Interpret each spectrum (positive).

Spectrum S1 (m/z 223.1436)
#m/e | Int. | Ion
195.148 | 100 | C11H19N2O+ (loss of CO)
223.143 | 73 | C12H19N2O2+ (precursor)
136.113 | 40 | C9H14N+ (loss of C3H5NO2)
153.139 | 33 | C9H17N2+ (loss of C3H2O2)
196.152 | 19 | 
203.111 | 10 | 
137.116 | 6 | 
187.075 | 6 | 
119.087 | 5 | C9H11+
182.129 | 5 | 
113.966 | 5 | 
181.137 | 4 | 
182.984 | 4 | 
85.066 | 4 | C5H9O+
159.951 | 4 | 
201.106 | 4 | 
94.068 | 4 | 
140.048 | 4 | 
177.119 | 4 | 
110.079 | 4 | 
176.013 | 4 | 
131.061 | 4 | 
Annotation: Tentative composition C12H19N2O2+. This spectrum alone may not be enough to confirm it. (p = 0.66). Eluted at 2.9 min.

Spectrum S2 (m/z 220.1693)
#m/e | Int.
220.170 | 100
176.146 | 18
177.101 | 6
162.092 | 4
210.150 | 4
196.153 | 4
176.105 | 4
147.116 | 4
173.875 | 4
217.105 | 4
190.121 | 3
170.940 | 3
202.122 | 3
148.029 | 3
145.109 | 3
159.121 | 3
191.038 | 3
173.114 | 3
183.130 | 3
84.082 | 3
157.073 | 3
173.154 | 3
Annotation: Tentative composition C14H22NO+. Eluted at 2.7 min.

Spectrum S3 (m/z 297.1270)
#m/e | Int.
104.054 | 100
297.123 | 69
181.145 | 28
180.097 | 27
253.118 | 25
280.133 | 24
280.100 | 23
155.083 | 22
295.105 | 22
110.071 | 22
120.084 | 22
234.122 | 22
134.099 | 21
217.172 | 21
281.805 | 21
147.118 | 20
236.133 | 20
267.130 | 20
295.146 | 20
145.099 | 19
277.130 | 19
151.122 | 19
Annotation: Losses from the precursor: NH3 to 280.100. Formula candidates: C14H21N2O3S+ (43% of fragment height). Top candidate: [M+H]+ of C14H20N2O3S. Assuming C14H21N2O3S+: fragment formulas: 280.100 C14H18NO3S+, 155.083 C7H11N2O2+, 147.118 C11H15+, 134.099 C6H16NS+, 120.084 C5H14NS+, 104.054 C4H10NS+. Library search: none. Eluted at 2.6 min.

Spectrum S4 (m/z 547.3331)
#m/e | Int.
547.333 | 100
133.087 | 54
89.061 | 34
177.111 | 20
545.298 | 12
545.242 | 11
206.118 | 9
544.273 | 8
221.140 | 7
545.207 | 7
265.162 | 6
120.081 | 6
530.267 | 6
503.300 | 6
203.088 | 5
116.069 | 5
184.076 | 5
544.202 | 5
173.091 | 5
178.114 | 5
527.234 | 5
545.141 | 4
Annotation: By mass alone: 133.087 C6H13O3+, 120.081 C8H10N+, 89.061 C4H9O2+. Possible markers: 133.087 (polyethylene glycol unit), 89.061 (polyethylene glycol unit). Formula: undetermined. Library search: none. Eluted at 2.6 min.

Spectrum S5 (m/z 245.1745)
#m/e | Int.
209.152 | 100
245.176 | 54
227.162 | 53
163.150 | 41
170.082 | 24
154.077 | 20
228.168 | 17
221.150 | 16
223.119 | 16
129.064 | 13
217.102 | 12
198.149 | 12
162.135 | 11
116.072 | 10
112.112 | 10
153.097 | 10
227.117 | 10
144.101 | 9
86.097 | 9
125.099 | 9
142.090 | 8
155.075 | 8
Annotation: Tentative composition C13H25O4+. Eluted at 2.6 min.

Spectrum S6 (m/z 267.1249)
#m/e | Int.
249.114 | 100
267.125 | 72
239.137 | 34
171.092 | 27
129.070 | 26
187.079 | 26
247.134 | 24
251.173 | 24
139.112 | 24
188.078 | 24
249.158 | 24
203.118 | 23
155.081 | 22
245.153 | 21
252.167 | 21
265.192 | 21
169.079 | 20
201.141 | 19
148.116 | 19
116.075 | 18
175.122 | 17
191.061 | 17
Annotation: Tentative composition C15H15N4O+. Much of the strong signal is not assigned to this ion. Eluted at 2.6 min.

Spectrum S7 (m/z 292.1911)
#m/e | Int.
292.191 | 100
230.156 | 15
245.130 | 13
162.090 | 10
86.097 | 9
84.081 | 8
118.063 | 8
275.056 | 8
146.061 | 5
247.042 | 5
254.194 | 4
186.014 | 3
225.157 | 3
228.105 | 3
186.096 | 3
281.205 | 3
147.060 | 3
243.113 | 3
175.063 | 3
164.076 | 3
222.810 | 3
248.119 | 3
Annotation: Ion C17H26NO3+, likely [M+H]+ of C17H25NO3; structure open. Eluted at 2.8 min.

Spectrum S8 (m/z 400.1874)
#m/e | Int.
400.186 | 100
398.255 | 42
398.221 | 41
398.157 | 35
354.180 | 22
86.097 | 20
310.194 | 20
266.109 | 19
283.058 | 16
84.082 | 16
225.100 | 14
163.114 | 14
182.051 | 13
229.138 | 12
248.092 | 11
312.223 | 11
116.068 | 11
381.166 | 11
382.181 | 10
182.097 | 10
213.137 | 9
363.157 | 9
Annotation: Losses from the precursor: CH2O2 to 354.180. By mass alone: 86.097 C5H12N+, 84.082 C5H10N+. Possible markers: 86.097 (leucine or isoleucine immonium), 84.082 (lysine or pipecolate immonium). Formula: undetermined. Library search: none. Eluted at 2.9 min.

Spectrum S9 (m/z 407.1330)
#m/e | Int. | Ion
225.076 | 100 | C11H13O5+
179.071 | 33 | C10H11O3+
405.161 | 16 | 
405.240 | 15 | 
218.080 | 15 | 
241.155 | 14 | 
137.023 | 13 | C7H5O3+
405.207 | 12 | 
137.061 | 10 | C8H9O2+
226.084 | 9 | 
180.103 | 9 | 
388.208 | 9 | 
303.174 | 8 | 
165.056 | 7 | 
391.247 | 7 | 
116.072 | 7 | 
120.081 | 7 | 
365.168 | 7 | 
213.157 | 6 | 
151.077 | 6 | 
167.072 | 6 | 
161.060 | 6 | C10H9O2+
Annotation: Tentative composition C20H23O9+. (p = 0.73). Eluted at 2.9 min.

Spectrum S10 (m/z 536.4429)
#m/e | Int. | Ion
536.442 | 100 | C31H58N3O4+ (precursor)
448.343 | 31 | C27H46NO4+ (loss of C4H12N2)
519.416 | 13 | C31H55N2O4+ (loss of NH3)
534.282 | 11 | 
449.346 | 8 | 
520.420 | 4 | 
465.366 | 3 | C27H49N2O4+ (loss of C4H9N)
534.236 | 2 | 
430.335 | 2 | 
447.349 | 2 | C28H47O4+ (loss of C3H11N3)
450.348 | 1 | 
466.374 | 1 | 
412.319 | 1 | 
533.248 | 1 | 
116.071 | 1 | 
167.071 | 1 | 
533.324 | 1 | 
156.078 | 1 | 
528.221 | 1 | 
534.180 | 1 | 
534.430 | 1 | 
431.335 | 1 | 
Annotation: Ion C31H58N3O4+, likely [M+H]+ of C31H57N3O4; structure open. (p = 0.85). Eluted at 3.0 min.
Chance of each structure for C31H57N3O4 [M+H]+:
- CC(CCC(=O)NCCCNCCCCN)C1CCC2C3C(O)C(O)C4CC(O)CCC4(C)C3CCC12C (in silico), p=13%
- Spermidine-CA, CC(CCC(=O)NCCCNCCCCN)C1CCC2C3C(O)CC4CC(O)CCC4(C)C3CC(O)C12C (in silico), p=3%
- none of these, p=84%

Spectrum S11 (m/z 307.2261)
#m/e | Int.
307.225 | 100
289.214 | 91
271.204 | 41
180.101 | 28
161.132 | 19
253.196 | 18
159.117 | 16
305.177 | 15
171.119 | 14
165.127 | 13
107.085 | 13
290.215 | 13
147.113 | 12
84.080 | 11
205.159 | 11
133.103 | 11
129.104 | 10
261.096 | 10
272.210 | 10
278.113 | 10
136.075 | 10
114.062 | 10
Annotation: Losses from the precursor: H2O to 289.214, 2 H2O to 271.204, 3 H2O to 253.196. By mass alone: 159.117 C12H15+, 84.080 C5H10N+. Formula: undetermined. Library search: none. Eluted at 2.5 min.

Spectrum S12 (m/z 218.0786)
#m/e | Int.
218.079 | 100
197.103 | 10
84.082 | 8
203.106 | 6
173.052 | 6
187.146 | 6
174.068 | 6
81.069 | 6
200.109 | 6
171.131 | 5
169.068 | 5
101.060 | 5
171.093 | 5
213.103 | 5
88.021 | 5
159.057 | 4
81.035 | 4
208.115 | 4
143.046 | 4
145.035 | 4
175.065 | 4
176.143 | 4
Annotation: Composition C10H13NNaO3+; not identified further. Another ion of the same compound would help confirm this. Eluted at 2.9 min.

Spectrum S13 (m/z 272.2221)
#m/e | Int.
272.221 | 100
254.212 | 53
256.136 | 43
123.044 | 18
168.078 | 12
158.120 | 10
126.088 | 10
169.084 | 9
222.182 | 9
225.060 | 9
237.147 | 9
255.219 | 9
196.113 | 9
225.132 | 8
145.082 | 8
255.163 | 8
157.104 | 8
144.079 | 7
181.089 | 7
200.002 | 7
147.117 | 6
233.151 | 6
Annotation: Composition C15H30NO3+; not identified further. Eluted at 2.9 min.

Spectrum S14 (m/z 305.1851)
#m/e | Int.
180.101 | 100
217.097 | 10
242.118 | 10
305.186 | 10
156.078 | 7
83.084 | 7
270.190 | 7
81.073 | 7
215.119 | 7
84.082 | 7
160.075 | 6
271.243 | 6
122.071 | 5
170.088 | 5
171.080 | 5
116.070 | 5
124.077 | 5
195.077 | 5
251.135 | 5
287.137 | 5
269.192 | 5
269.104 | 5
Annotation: By mass alone: 124.077 C7H10NO+, 116.070 C5H10NO2+, 84.082 C5H10N+. Formula candidates: C17H25N2O3+ (58% of fragment height). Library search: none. Eluted at 2.7 min.

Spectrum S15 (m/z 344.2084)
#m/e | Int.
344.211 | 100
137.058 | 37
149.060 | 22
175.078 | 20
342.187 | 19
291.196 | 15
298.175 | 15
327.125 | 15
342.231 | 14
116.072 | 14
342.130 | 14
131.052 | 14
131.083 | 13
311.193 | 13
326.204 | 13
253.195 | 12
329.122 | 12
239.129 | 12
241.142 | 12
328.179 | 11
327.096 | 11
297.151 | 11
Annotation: By mass alone: 116.072 C5H10NO2+. Formula: undetermined. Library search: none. Eluted at 2.7 min.

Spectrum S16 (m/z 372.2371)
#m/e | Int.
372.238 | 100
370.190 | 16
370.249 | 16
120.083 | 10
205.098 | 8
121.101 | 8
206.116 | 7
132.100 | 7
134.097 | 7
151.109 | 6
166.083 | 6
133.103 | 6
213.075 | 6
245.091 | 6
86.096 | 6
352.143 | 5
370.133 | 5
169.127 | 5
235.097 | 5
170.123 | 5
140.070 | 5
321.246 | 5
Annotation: By mass alone: 134.097 C9H12N+, 133.103 C10H13+, 121.101 C9H13+, 86.096 C5H12N+. Possible markers: 86.096 (leucine or isoleucine immonium). Formula: undetermined. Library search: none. Eluted at 2.8 min.

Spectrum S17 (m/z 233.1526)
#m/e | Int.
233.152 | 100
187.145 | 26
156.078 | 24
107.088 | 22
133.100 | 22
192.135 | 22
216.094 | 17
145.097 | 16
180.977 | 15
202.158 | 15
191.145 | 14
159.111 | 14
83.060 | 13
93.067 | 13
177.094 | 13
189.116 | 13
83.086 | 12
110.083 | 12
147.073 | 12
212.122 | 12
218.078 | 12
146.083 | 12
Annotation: Composition C15H21O2+; not identified further. This scan alone may not settle the call. Much of the strong signal is not assigned to this ion. Eluted at 2.9 min.

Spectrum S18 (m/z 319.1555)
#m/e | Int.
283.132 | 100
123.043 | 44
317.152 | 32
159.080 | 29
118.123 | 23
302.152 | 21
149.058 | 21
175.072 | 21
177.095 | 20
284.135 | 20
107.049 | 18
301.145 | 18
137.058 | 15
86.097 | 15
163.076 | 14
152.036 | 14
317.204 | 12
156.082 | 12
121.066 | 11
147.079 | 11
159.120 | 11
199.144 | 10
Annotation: Losses from the precursor: H2O to 301.145. By mass alone: 121.066 C8H9O+, 118.123 C6H16NO+, 86.097 C5H12N+. Formula: undetermined. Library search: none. Eluted at 2.7 min.

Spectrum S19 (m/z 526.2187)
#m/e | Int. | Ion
494.193 | 100 | C26H28N3O7+ (loss of CH4O)
526.219 | 98 | C27H32N3O8+ (precursor)
353.115 | 97 | C19H17N2O5+
325.119 | 36 | C18H17N2O4+
495.196 | 28 | 
279.114 | 28 | C17H15N2O2+
385.139 | 26 | C20H21N2O6+
313.120 | 24 | C17H17N2O4+
524.258 | 22 | 
297.124 | 20 | C17H17N2O3+
354.114 | 18 | 
84.082 | 16 | C5H10N+
335.101 | 16 | C19H15N2O4+
355.130 | 15 | C19H19N2O5+
251.122 | 14 | C9H19N2O6+
523.302 | 14 | 
326.121 | 14 | 
293.089 | 12 | C14H15NO6+•
523.261 | 11 | 
294.097 | 11 | C14H16NO6+
265.097 | 11 | C16H13N2O2+
213.121 | 11 | 
Annotation: Tentative composition C27H32N3O8+. (p = 0.66). Eluted at 2.9 min.

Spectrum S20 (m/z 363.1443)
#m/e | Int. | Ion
149.060 | 100 | C9H9O2+
167.071 | 56 | C9H11O3+
137.060 | 45 | C8H9O2+
123.045 | 28 | C7H7O2+
303.173 | 12 | 
363.149 | 11 | C19H23O7+ (precursor)
361.184 | 10 | 
121.067 | 10 | 
249.118 | 9 | 
159.116 | 9 | C12H15+
347.125 | 9 | 
345.167 | 8 | 
173.121 | 8 | 
343.187 | 8 | 
138.066 | 7 | 
120.081 | 7 | 
237.165 | 7 | 
179.074 | 7 | 
150.063 | 6 | 
204.110 | 6 | 
356.183 | 6 | 
147.118 | 6 | C11H15+
Annotation: Ion C19H23O7+, likely [M+H]+ of C19H22O7; structure open. (p = 0.77). Eluted at 2.8 min.

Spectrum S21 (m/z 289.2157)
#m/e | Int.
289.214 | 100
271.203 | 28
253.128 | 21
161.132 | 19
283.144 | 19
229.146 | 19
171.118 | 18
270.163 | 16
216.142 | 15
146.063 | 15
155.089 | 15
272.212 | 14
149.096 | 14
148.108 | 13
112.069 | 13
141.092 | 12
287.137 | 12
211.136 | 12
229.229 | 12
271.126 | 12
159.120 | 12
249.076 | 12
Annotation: Tentative composition C19H29O2+. Eluted at 2.9 min.

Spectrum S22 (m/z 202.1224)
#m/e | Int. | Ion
202.123 | 100 | C13H16NO+ (precursor)
174.092 | 32 | C11H12NO+ (loss of C2H4)
173.116 | 10 | 
175.093 | 5 | 
181.143 | 4 | 
167.076 | 4 | 
145.087 | 4 | 
159.098 | 3 | 
186.092 | 3 | C12H12NO+ (loss of CH4)
144.078 | 3 | 
130.059 | 3 | 
147.099 | 3 | 
113.059 | 2 | 
188.105 | 2 | 
167.825 | 2 | 
174.122 | 2 | 
148.113 | 2 | C10H14N+ (loss of C3H2O)
159.068 | 2 | 
193.102 | 2 | 
107.051 | 2 | C7H7O+ (loss of C6H9N)
179.137 | 2 | 
119.052 | 2 | 
Annotation: Ion C13H16NO+, likely [M+H]+ of C13H15NO; structure open. (p = 0.83). Eluted at 2.6 min.

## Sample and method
Species: Mus musculus
Acquired on: maXis
Sample metadata: treatment: saline, Streptococcus; material: cecum
Project: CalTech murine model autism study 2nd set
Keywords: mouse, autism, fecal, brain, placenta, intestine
